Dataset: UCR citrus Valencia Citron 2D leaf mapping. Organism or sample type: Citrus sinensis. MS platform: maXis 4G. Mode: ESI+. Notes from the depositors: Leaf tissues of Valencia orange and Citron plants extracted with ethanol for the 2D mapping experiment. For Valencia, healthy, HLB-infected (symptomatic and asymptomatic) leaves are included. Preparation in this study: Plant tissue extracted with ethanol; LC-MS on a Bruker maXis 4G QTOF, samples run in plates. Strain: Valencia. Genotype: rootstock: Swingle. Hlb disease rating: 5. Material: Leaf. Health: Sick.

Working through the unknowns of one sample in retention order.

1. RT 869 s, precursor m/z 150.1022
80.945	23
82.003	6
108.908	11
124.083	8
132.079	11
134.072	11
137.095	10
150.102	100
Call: Best ion formula, uncertain: C8H12N3+. This scan alone may not settle the call.

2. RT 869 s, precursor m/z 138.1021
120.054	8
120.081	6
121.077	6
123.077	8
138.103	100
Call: Ion C7H12N3+, likely [M+H]+ of C7H11N3; structure open.

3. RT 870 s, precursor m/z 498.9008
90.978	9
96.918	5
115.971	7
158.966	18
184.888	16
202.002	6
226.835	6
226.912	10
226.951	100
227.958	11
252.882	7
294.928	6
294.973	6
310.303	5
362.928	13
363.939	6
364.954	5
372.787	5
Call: Reads as inorganic or metal-containing ion. This scan alone may not settle the call. (p = 0.78)

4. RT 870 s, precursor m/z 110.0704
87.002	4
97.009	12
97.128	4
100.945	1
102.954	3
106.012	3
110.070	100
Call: Composition C5H8N3+; not identified further. This scan alone may not settle the call.

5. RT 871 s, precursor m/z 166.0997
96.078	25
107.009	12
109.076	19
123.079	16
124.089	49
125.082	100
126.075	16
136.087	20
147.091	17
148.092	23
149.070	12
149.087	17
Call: Neutral losses: C2H2O to 124.089.

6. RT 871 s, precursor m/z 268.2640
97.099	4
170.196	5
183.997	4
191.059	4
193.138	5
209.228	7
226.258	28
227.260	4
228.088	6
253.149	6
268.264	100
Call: Best ion formula, uncertain: C17H34NO+. This scan alone may not settle the call.

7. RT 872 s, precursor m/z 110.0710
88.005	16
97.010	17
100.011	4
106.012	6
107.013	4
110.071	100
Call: Ion C5H8N3+, likely [M+H]+ of C5H7N3; structure open.

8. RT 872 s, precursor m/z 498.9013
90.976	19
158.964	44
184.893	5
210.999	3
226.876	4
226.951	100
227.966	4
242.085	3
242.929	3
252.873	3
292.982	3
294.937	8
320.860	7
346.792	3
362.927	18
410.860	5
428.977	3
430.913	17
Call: Reads as inorganic or metal-containing ion. (p = 0.80)
